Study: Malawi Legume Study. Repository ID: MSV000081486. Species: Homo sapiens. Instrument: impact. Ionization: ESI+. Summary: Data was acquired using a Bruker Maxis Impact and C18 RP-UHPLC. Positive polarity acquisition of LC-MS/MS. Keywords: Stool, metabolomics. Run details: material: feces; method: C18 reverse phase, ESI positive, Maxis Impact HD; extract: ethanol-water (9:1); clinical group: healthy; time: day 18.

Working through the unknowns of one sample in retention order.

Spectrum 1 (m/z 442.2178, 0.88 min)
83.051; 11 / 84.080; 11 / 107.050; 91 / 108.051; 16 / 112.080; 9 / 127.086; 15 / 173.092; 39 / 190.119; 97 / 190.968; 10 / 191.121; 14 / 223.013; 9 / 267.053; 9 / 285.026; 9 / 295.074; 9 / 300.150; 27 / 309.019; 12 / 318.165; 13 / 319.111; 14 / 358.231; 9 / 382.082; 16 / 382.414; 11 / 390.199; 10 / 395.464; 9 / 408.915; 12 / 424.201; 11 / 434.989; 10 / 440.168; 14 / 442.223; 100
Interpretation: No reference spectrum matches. Ranked ion formulas (unconfirmed): C24H32N3O3S+ (score 0.10, explains 60%). Low-mass fragments fit 84.080 C5H10N+.

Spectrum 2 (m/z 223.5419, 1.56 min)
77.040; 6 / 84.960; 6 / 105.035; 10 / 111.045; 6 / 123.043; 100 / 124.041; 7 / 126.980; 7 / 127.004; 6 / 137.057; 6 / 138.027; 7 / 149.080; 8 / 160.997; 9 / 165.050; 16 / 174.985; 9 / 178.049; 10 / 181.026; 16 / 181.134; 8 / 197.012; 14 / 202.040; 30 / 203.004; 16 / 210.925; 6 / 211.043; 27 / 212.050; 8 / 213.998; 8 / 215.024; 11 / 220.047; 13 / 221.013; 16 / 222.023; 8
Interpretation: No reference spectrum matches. Formula: undetermined.

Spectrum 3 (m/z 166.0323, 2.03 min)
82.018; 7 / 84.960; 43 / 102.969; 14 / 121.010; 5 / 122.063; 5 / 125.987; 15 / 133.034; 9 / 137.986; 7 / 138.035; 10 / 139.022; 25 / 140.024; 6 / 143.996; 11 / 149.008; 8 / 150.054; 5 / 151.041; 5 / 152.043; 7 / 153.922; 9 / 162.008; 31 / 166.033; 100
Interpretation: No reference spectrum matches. Formula: undetermined. Precursor loses HCN to 139.022, CH3NO to 121.010.
